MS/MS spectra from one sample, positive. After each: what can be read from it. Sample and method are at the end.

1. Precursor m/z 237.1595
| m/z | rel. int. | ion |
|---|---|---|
| 86.096 | 3 |  |
| 177.138 | 100 | C11H17N2+ (C2H4O2 lost) |
| 219.149 | 11 | C13H19N2O+ (H2O lost) |
| 237.159 | 64 | C13H21N2O2+ precursor |
Interpretation: Likely formula C13H20N2O2 ([M+H]+, ion C13H21N2O2+). Confidence 0.76. Retention time: 2.9 min.

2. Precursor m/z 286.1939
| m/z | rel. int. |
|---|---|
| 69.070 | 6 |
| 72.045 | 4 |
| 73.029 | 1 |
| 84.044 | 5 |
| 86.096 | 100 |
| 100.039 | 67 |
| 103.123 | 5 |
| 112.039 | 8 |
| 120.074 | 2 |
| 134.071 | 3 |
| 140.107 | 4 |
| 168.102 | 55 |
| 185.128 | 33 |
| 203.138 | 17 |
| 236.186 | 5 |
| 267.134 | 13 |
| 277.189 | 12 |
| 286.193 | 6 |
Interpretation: Tentative formulas, best first: C15H29NO2P+ (61% of fragment height). By mass alone: 86.096 C5H12N+, 69.070 C5H9+. Retention time: 4.6 min.

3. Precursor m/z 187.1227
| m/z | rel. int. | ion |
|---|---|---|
| 91.054 | 17 | C7H7+ (C5H8N2 lost) |
| 118.065 | 36 | C8H8N+ (C4H7N lost) |
| 145.076 | 22 | C9H9N2+ (C3H6 lost) |
| 171.091 | 49 | C11H11N2+ (CH4 lost) |
| 187.122 | 100 | C12H15N2+ precursor |
Interpretation: Likely 5-phenyl-2-propan-2-yl-1H-imidazole, CC(C)c1ncc(-c2ccccc2)[nH]1 (C12H14N2, [M+H]+). Confidence 0.73. Retention time: 4.8 min.
Structure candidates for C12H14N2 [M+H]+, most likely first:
  5-phenyl-2-propan-2-yl-1H-imidazole, CC(C)c1ncc(-c2ccccc2)[nH]1: 0.73
  other: 0.27

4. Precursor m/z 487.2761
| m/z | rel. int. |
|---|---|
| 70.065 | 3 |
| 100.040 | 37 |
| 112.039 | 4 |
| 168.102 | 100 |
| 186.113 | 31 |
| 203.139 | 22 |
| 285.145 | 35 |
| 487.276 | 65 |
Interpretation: Tentative formulas, best first: C22H39N4O8+ (100% of fragment height). By mass alone: 100.040 C4H6NO2+. Retention time: 5.0 min.

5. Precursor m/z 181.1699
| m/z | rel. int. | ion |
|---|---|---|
| 109.076 | 5 | C6H9N2+ (C5H12 lost) |
| 123.091 | 20 | C7H11N2+ (C4H10 lost) |
| 136.100 | 16 |  |
| 138.116 | 17 |  |
| 151.123 | 17 | C9H15N2+ (C2H6 lost) |
| 179.154 | 33 |  |
| 181.169 | 100 | C11H21N2+ precursor |
Interpretation: Likely formula C11H20N2 ([M+H]+, ion C11H21N2+). Confidence 0.75. Retention time: 5.3 min.

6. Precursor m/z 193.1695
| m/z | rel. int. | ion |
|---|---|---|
| 82.065 | 2 | C5H8N+ |
| 109.076 | 23 | C6H9N2+ (C6H12 lost) |
| 110.096 | 7 | C7H12N+ (C5H9N lost) |
| 122.084 | 1 |  |
| 135.092 | 3 | C8H11N2+ (C4H10 lost) |
| 150.115 | 43 | C9H14N2+• |
| 151.119 | 8 |  |
| 165.140 | 1 |  |
| 193.170 | 100 | C12H21N2+ precursor |
Interpretation: Likely formula C12H20N2 ([M+H]+, ion C12H21N2+). Confidence 0.86. Retention time: 5.4 min.
Structure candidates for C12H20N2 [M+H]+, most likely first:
  2,5-Diisobutylpyrazine, CC(C)Cc1cnc(CC(C)C)cn1: 0.18
  3-methyl-5-(2-methylpropyl)-2-propan-2-ylpyrazine, Cc1nc(CC(C)C)cnc1C(C)C: 0.07
  2,5-dibutylpyrazine, CCCCc1cnc(CCCC)cn1: 0.04
  other: 0.71

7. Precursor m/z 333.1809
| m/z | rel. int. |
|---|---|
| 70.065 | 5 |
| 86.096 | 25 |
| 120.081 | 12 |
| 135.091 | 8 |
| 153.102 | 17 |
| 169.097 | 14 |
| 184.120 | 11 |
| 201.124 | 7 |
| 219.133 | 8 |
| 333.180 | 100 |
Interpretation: Tentative formulas, best first: C18H25N2O4+ (82% of fragment height). Top candidate: [M+H]+ of C18H24N2O4. If C18H25N2O4+: main product ions: 201.124 C9H17N2O3+, 169.097 C8H13N2O2+, 153.102 C8H13N2O+, 120.081 C8H10N+, 86.096 C5H12N+, 70.065 C4H8N+. Retention time: 5.6 min.

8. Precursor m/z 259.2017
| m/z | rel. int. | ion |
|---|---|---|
| 86.096 | 100 | C5H12N+ |
| 146.118 | 18 | C7H16NO2+ |
| 217.076 | 91 |  |
Interpretation: Ion formula probably C13H27N2O3+. Class: Carboxylic acids and derivatives. Confidence 0.55. Retention time: 5.6 min.
Structure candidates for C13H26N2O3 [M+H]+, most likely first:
  Leu-leu-ome, COC(=O)C(CC(C)C)NC(=O)C(N)CC(C)C: 0.40
  other: 0.60

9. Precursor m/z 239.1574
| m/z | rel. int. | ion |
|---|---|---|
| 80.049 | 5 | C5H6N+ |
| 122.096 | 5 | C8H12N+ |
| 163.123 | 9 | C10H15N2+ (C3H8S lost) |
| 191.154 | 52 | C12H19N2+ (CH4S lost) |
| 239.157 | 100 | C13H23N2S+ precursor |
Interpretation: Likely formula C13H22N2S ([M+H]+, ion C13H23N2S+). Confidence 0.75. Retention time: 5.8 min.

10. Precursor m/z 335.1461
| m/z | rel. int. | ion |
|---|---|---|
| 70.065 | 5 | C4H8N+ |
| 84.081 | 61 | C5H10N+ |
| 120.081 | 19 | C8H10N+ |
| 130.086 | 16 | C6H12NO2+ |
| 143.118 | 28 | C7H15N2O+ |
| 161.045 | 28 | C7H13S2+ |
| 189.040 | 25 | C8H13OS2+ |
| 272.114 | 15 | C13H22NOS2+ (CH5NO2 lost) |
| 335.145 | 100 | C14H27N2O3S2+ precursor |
Interpretation: Tentatively Lipoyllysine, NC(CCCCNC(=O)CCCCC1CCSS1)C(=O)O (C14H26N2O3S2, [M+H]+). Class: Dithiolanes. Confidence 0.62. Retention time: 5.9 min.
Structure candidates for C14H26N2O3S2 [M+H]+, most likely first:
  Lipoyllysine, NC(CCCCNC(=O)CCCCC1CCSS1)C(=O)O: 0.62
  6-amino-2-[5-(dithiolan-3-yl)pentanoylamino]hexanoic acid, NCCCCC(NC(=O)CCCCC1CCSS1)C(=O)O: 0.05
  other: 0.33

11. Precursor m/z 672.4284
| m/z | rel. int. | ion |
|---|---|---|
| 86.096 | 52 | C5H12N+ |
| 143.118 | 20 | C7H15N2O+ |
| 171.113 | 45 | C8H15N2O2+ |
| 173.128 | 16 | C8H17N2O2+ |
| 185.128 | 7 | C9H17N2O2+ |
| 189.123 | 9 | C8H17N2O3+ |
| 201.123 | 27 | C9H17N2O3+ |
| 211.181 | 4 | C12H23N2O+ |
| 239.175 | 11 | C13H23N2O2+ |
| 254.149 | 17 | C12H20N3O3+ |
| 272.161 | 11 |  |
| 284.196 | 12 | C14H26N3O3+ |
| 314.208 | 8 |  |
| 353.218 | 21 |  |
| 371.229 | 10 |  |
| 597.397 | 13 | C29H53N6O7+ (C2H5NO2 lost) |
| 672.427 | 100 | C31H58N7O9+ precursor |
Interpretation: Ion formula probably C31H58N7O9+. Confidence 0.76. Retention time: 7.2 min.

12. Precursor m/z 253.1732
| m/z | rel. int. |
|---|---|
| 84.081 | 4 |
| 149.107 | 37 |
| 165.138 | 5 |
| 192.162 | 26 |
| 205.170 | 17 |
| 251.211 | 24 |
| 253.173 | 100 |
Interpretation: Neutral losses: CH4S to 205.170. By mass alone: 165.138 C10H17N2+, 149.107 C9H13N2+, 84.081 C5H10N+. Retention time: 7.4 min.

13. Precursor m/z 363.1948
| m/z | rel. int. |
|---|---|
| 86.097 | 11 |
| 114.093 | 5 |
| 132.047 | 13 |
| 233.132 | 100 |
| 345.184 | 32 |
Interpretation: Tentative formulas, best first: C16H31N2O5S+ (91% of fragment height). Top candidate: [M+H]+ of C16H30N2O5S. If C16H31N2O5S+: assigned ions: 345.184 C16H29N2O4S+, 233.132 C10H21N2O2S+, 132.047 C5H10NOS+, 86.097 C5H12N+. Neutral losses: H2O to 345.184. Retention time: 7.4 min.

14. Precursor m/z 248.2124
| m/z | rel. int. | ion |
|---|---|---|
| 86.096 | 6 | C5H12N+ |
| 120.081 | 5 | C8H10N+ |
| 163.110 | 15 | C9H13N3+• |
| 205.157 | 35 | C12H19N3+• |
| 248.212 | 100 | C15H26N3+ precursor |
Interpretation: Likely formula C15H25N3 ([M+H]+, ion C15H26N3+). Confidence 0.88. Retention time: 7.6 min.

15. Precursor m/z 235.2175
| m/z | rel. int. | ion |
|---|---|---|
| 91.054 | 42 | C7H7+ |
| 104.049 | 4 | C7H6N+ |
| 109.076 | 4 | C6H9N2+ |
| 119.049 | 17 |  |
| 123.091 | 3 | C7H11N2+ |
| 135.092 | 1 |  |
| 149.107 | 15 | C9H13N2+ (C6H14 lost) |
| 152.143 | 4 | C10H18N+ (C5H9N lost) |
| 163.123 | 9 | C10H15N2+ (C5H12 lost) |
| 165.139 | 2 | C10H17N2+ (C5H10 lost) |
| 188.106 | 17 |  |
| 192.162 | 17 | C12H20N2+• |
| 205.168 | 5 |  |
| 235.216 | 100 | C15H27N2+ precursor |
Interpretation: Likely formula C15H26N2 ([M+H]+, ion C15H27N2+). Confidence 0.78. Retention time: 7.8 min.

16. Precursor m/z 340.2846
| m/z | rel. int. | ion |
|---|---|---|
| 70.065 | 18 | C4H8N+ |
| 109.101 | 3 |  |
| 116.070 | 100 | C5H10NO2+ |
| 130.086 | 6 | C6H12NO2+ |
| 340.284 | 19 | C20H38NO3+ precursor |
Interpretation: Likely formula C20H37NO3 ([M+H]+, ion C20H38NO3+). Class: Carboxylic acids and derivatives. Confidence 0.78. Retention time: 11.3 min.

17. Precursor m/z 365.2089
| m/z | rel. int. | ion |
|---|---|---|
| 81.070 | 9 | C6H9+ |
| 98.984 | 34 | H4O4P+ |
| 111.117 | 9 | C8H15+ |
| 155.010 | 100 | C3H8O5P+ |
| 193.195 | 5 | C14H25+ |
| 211.205 | 11 | C14H27O+ |
Interpretation: Ion formula probably C17H34O6P+. Confidence 0.61. Retention time: 11.8 min.

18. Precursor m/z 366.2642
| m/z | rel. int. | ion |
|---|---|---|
| 82.066 | 25 | C5H8N+ |
| 86.097 | 5 | C5H12N+ |
| 102.091 | 7 | C5H12NO+ |
| 128.070 | 100 | C6H10NO2+ |
| 155.011 | 16 |  |
| 366.264 | 66 | C21H36NO4+ precursor |
Interpretation: Ion formula probably C21H36NO4+. Confidence 0.84. Retention time: 12.1 min.
Structure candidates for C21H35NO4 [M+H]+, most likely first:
  CC1CCC(C(C)C)C(OC(=O)C2C=CN(C(=O)OC(C)(C)C)CC2)C1: 0.22
  CC#CCOC(=O)NC1(C(=O)OCCCCCCCCCC)CCCC1: 0.04
  other: 0.74

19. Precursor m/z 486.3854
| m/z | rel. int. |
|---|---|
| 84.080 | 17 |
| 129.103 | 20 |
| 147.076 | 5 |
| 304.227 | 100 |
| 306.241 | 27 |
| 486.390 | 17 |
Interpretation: By mass alone: 147.076 C5H11N2O3+, 129.103 C6H13N2O+, 84.080 C5H10N+. Retention time: 12.2 min.

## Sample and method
Organism or sample type: Pseudoalteromonas
Instrument: impact II
Strain: Cnat-2-18
Extract: Wet
Medium: agar
Project: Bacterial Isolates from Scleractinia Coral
